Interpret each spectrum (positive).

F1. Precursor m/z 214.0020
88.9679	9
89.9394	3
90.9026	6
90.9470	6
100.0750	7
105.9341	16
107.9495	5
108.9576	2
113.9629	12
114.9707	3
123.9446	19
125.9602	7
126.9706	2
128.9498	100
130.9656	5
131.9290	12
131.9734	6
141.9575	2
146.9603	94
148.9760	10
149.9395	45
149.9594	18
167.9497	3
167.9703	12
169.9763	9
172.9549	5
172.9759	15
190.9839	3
Reads as inorganic or metal-containing ion. It comes off at 45 s.

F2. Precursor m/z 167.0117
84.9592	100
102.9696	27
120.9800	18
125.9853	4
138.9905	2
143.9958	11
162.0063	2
Reads as inorganic or metal-containing ion. It comes off at 48 s.

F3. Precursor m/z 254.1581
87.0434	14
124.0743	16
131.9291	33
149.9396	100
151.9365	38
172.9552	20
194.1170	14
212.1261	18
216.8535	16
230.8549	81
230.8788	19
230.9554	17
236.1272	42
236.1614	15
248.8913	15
Best ion formula, uncertain: C10H24NO6+. The call may need more than this one scan. It comes off at 51 s.

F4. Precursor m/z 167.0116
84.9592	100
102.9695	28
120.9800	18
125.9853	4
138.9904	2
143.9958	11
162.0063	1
Reads as inorganic or metal-containing ion. It comes off at 53 s.

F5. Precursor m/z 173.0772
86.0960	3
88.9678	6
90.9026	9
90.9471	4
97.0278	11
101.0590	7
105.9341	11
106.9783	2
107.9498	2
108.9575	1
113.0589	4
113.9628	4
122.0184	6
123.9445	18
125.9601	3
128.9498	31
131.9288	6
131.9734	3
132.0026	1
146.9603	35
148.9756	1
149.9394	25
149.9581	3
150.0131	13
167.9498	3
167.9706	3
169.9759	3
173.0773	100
Ion formula C6H14NaO4+; adduct and structure open. This ion alone may not settle the call. Much of the strong signal is not assigned to this ion. It comes off at 54 s.

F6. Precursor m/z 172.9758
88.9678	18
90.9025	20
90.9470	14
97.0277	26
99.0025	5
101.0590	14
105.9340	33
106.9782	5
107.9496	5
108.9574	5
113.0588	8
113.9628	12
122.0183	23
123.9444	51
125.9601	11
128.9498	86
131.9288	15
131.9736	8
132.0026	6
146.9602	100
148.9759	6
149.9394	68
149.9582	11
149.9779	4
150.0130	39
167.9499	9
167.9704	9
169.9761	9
Reads as inorganic or metal-containing ion. It comes off at 56 s.

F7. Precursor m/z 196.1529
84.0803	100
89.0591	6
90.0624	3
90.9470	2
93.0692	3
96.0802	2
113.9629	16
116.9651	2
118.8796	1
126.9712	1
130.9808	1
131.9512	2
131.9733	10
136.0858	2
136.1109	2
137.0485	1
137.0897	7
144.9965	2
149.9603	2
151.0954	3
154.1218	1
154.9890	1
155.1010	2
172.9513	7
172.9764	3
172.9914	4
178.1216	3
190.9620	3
Best ion formula, uncertain: C8H22NO4+. The call may need more than this one scan. It comes off at 57 s.
Peak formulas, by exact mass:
  89.0591 = C4H9O2+

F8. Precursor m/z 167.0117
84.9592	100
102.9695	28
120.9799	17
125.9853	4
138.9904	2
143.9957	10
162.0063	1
Reads as inorganic or metal-containing ion. It comes off at 59 s.

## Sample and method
Source given for the study: environmental samples
Acquired on: Q Exactive
Preparation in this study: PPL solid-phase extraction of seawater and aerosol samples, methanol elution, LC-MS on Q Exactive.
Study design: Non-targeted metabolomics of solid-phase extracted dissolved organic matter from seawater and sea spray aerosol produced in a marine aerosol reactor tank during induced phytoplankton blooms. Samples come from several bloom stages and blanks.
Sample metadata: time: bloom 1; extract: PPL solid-phase extraction, methanol elution
Data set: IIN - MART2018 Sea Spray Aerosol
Tags: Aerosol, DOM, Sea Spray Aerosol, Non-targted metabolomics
